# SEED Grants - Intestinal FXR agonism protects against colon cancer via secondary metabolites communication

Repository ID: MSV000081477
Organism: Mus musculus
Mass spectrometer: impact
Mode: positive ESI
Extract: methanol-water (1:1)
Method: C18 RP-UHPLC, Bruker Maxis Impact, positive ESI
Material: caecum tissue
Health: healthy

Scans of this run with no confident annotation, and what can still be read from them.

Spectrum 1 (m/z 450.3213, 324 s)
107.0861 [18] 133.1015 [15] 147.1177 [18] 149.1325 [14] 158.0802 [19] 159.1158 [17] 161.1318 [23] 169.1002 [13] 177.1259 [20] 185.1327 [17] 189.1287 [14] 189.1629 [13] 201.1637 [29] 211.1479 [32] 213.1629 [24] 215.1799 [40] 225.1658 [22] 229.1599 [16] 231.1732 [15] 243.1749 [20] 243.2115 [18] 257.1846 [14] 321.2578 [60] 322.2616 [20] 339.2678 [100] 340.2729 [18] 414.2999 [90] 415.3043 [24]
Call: [M+H]+ of C26H43NO5, probably Glycoursodeoxycholic acid, CC(CCC(=O)NCC(=O)O)C1CCC2C3C(O)CC4CC(O)CCC4(C)C3CCC12C.
Peaks: 414.2999 C26H40NO3+ (loss of 2 H2O); 339.2678 C24H35O+ (loss of C2H9NO4); 321.2578 C24H33+ (loss of C2H11NO5); 243.2115 C18H27+; 243.1749 C17H23O+; 215.1799 C16H23+; 213.1629 C16H21+; 211.1479 C16H19+; 201.1637 C15H21+; 189.1629 C14H21+; 185.1327 C14H17+; 169.1002 C13H13+; 161.1318 C12H17+; 149.1325 C11H17+; 147.1177 C11H15+; 133.1015 C10H13+; 107.0861 C8H11+
Candidates for C26H43NO5 [M+H]+, with the chance of each: 82% Glycoursodeoxycholic acid, CC(CCC(=O)NCC(=O)O)C1CCC2C3C(O)CC4CC(O)CCC4(C)C3CCC12C; 3% glycodeoxycholic acid, CC(CCC(=O)NCC(=O)O)C1CCC2C3CCC4CC(O)CCC4(C)C3CC(O)C12C; 15% none of these

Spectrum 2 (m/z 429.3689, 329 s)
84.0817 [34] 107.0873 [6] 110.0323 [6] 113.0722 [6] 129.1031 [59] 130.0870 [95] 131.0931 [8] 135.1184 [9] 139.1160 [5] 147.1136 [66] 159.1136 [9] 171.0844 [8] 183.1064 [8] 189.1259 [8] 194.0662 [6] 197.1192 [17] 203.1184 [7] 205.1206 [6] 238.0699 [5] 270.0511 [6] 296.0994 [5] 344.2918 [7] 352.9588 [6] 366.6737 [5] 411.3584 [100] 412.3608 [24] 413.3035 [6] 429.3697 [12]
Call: [M+H]+ of C24H48N2O4; a weak lead is 6-amino-2-(12-hydroxyoctadecanoylamino)hexanoic acid, CCCCCCC(O)CCCCCCCCCCC(=O)NC(CCCCN)C(=O)O or something close to it. Likely class: Carboxylic acids and derivatives. This scan alone may not settle the call.
Peaks: 429.3697 precursor; 411.3584 C24H47N2O3+ (loss of H2O); 159.1136 C7H15N2O2+; 147.1136 C6H15N2O2+; 130.0870 C6H12NO2+; 129.1031 C6H13N2O+; 84.0817 C5H10N+
Candidates for C24H48N2O4 [M+H]+, with the chance of each: 23% 6-amino-2-(12-hydroxyoctadecanoylamino)hexanoic acid, CCCCCCC(O)CCCCCCCCCCC(=O)NC(CCCCN)C(=O)O; 3% CCCCCCC(O)CCCCCCCCCCC(=O)NCCCCC(N)C(=O)O (in silico); 74% none of these

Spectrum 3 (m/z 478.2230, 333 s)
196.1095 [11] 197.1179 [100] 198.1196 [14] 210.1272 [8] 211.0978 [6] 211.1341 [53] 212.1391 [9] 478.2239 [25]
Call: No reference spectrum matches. Formula: undetermined.

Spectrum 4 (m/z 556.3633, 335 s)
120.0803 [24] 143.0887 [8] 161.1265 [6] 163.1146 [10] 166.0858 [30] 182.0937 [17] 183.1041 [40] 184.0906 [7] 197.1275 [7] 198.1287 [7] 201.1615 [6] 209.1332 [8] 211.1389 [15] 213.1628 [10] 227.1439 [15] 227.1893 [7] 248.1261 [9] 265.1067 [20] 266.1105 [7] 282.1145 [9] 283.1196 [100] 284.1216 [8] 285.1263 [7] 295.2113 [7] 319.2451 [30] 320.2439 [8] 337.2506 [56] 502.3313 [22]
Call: [M+H]+ of C33H49NO6; probably Phe-CA, CC(CCC(=O)NC(Cc1ccccc1)C(=O)O)C1CCC2C3C(O)CC4CC(O)CCC4(C)C3CC(O)C12C or a near isomer. Likely class: Steroids and steroid derivatives.
Peaks: 502.3313 C33H44NO3+ (loss of 3 H2O); 320.2439 C16H34NO5+; 295.2113 C14H31O6+; 283.1196 C17H17NO3+•; 265.1067 C14H17O5+; 227.1439 C16H19O+; 213.1628 C16H21+; 209.1332 C16H17+; 198.1287 C14H16N+; 183.1041 C13H13N+•; 182.0937 C10H14O3+•; 166.0858 C9H12NO2+; 120.0803 C8H10N+
Candidates for C33H49NO6 [M+H]+, with the chance of each: 15% Phe-CA, CC(CCC(=O)NC(Cc1ccccc1)C(=O)O)C1CCC2C3C(O)CC4CC(O)CCC4(C)C3CC(O)C12C; 85% none of these

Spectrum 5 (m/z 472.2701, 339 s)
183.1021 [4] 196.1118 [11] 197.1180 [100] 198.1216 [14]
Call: Best ion formula, uncertain: C27H38NO6+. This scan alone may not settle the call.
Peaks: 197.1180 C11H17O3+; 196.1118 C14H14N+; 183.1021 C10H15O3+
Candidates for C27H34O6 [M+NH4]+, with the chance of each: 17% C=C1CCC2C(C)(CO)C(O)CCC2(C)C1CC=C1C(=O)OCC1OC(=O)c1ccccc1; 83% none of these

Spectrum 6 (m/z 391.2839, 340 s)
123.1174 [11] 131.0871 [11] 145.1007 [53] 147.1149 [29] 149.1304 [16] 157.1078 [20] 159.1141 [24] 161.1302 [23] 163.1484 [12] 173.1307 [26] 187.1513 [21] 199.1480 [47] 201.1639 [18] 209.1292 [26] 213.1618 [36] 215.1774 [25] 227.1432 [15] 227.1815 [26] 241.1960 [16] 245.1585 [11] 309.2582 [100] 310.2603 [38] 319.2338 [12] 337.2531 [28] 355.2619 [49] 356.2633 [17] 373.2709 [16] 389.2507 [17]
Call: Composition C24H39O4+; not identified further. This scan alone may not settle the call.

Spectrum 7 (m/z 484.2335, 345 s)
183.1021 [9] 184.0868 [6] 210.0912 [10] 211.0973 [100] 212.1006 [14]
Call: [M+H]+ of C28H29N5O3; a weak lead is CN(C(=O)Oc1cccc(-c2ccc(N3CCOCC3)cc2)c1)C1(c2ccnc(C#N)n2)CCCC1 or something close to it.
Peaks: 211.0973 C12H11N4+; 210.0912 C14H12NO+; 184.0868 C11H10N3+; 183.1021 C10H15O3+

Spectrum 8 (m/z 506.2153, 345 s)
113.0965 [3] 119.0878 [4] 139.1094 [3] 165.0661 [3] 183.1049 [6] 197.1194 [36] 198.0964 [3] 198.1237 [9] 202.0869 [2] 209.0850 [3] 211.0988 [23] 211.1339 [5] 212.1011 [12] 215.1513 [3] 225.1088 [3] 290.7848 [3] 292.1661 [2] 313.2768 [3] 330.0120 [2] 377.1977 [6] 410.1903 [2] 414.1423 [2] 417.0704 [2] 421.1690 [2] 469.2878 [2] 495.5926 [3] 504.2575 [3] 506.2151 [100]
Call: Ion C28H29N5NaO3+, likely [M+Na]+ of C28H29N5O3; structure open. Another ion of the same compound would help confirm this.
Peaks: 506.2151 precursor; 292.1661 C15H22N3O3+; 215.1513 C12H20N2Na+; 212.1011 C7H15N3NaO3+; 211.1339 C12H19O3+; 211.0988 C12H11N4+; 202.0869 C12H12NO2+; 198.0964 C5H13N5NaO2+; 197.1194 C14H15N+•; 183.1049 C13H13N+•; 165.0661 C8H9N2O2+; 139.1094 C7H16NaO+; 113.0965 C7H13O+

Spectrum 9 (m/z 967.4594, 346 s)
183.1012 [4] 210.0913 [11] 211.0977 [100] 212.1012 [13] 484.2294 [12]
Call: Best ion formula, uncertain: C56H59N10O6+. Another ion of the same compound would help confirm this.
Peaks: 484.2294 C23H30N7O5+; 211.0977 C12H11N4+; 210.0913 C14H12NO+

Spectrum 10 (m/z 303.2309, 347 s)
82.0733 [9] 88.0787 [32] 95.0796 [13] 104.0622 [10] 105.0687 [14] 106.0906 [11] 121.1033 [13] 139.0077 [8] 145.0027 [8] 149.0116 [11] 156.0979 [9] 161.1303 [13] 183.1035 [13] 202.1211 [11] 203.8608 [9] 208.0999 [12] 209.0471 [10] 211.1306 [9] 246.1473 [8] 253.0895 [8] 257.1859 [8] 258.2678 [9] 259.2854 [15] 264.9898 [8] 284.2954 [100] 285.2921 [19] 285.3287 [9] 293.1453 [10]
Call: Best ion formula, uncertain: C20H31O2+. This scan alone may not settle the call.

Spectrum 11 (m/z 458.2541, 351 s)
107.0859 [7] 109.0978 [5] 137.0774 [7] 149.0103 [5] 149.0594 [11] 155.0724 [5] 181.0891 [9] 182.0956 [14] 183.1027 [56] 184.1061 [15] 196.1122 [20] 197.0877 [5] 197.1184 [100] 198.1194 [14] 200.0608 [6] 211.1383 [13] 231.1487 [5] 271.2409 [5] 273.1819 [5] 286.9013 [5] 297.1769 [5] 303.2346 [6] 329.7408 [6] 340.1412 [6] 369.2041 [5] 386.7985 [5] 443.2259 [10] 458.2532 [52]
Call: Best ion formula, uncertain: C26H36NO6+. This scan alone may not settle the call.

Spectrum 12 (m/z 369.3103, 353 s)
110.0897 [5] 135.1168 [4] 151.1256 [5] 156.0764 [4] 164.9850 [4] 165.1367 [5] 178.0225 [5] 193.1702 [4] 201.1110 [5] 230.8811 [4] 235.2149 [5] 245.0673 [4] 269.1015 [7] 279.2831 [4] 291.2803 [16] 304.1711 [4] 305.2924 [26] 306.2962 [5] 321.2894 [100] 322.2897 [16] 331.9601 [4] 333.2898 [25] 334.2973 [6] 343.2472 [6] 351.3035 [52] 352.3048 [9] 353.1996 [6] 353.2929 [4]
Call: Best ion formula, uncertain: C21H41N2O3+. This scan alone may not settle the call.
Peaks: 333.2898 C21H37N2O+ (loss of 2 H2O); 321.2894 C20H37N2O+ (loss of CH4O2); 291.2803 C19H35N2+ (loss of C2H6O3); 135.1168 C10H15+

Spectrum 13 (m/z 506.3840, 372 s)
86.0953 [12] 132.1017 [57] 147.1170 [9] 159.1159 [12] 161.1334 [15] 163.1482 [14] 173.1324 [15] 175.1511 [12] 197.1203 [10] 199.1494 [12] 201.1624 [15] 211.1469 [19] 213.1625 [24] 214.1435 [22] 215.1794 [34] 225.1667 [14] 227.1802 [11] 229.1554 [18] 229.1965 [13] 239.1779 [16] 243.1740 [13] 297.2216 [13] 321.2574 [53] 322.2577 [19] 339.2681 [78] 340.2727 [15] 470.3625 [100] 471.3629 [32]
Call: Best ion formula, uncertain: C30H52NO5+. Another ion of the same compound would help confirm this.

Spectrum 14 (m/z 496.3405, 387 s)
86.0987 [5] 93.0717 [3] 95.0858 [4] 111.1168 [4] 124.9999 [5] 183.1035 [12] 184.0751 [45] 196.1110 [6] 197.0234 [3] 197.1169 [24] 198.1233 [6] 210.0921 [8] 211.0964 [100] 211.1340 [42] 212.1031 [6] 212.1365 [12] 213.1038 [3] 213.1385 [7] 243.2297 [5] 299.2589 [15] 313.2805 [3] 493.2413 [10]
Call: Composition C24H51NO7P+; not identified further. This scan alone may not settle the call.
Peaks: 299.2589 C18H35O3+ (loss of C6H16NO4P); 211.0964 C11H15O4+; 197.1169 C11H17O3+; 184.0751 C12H10NO+; 183.1035 C13H13N+•; 124.9999 C2H6O4P+

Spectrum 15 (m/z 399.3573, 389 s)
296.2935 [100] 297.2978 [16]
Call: Composition C23H47N2O3+; not identified further.

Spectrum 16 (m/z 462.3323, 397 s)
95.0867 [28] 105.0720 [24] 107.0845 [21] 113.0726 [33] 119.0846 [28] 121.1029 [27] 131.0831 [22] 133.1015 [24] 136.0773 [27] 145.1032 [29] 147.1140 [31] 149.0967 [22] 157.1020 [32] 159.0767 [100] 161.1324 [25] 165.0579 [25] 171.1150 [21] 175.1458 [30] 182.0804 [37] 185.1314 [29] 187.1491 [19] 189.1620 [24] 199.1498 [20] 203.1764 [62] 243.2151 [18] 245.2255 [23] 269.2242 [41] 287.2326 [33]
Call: Best ion formula, uncertain: C26H44N3O4+. This scan alone may not settle the call.

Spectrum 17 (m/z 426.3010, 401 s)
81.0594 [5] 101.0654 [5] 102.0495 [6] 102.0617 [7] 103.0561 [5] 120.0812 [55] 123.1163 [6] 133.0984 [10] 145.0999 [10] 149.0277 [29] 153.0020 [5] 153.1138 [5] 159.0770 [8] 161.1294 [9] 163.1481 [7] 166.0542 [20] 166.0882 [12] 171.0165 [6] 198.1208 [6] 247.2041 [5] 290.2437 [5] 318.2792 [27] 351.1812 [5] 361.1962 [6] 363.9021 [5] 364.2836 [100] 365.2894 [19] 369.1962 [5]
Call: Composition C27H40NO3+; not identified further. This scan alone may not settle the call.

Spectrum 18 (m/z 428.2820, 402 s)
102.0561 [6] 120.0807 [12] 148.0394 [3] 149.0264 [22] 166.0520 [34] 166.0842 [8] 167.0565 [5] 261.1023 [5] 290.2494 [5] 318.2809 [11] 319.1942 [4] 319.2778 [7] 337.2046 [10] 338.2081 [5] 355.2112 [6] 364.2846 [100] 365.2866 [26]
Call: Ion C23H42NO4S+, likely [M+H]+ of C23H41NO4S; structure open. This scan alone may not settle the call.
Peaks: 364.2846 C22H38NO3+ (loss of CH4OS); 149.0264 C5H9O3S+; 120.0807 C8H10N+

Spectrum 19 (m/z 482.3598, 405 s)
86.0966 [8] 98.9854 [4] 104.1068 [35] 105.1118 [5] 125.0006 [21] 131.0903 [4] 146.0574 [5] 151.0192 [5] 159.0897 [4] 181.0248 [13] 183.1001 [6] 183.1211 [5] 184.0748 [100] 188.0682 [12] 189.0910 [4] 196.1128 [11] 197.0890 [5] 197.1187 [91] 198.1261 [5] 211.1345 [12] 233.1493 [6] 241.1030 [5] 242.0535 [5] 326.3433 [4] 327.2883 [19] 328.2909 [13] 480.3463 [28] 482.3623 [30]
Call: Composition C24H53NO6P+; not identified further.
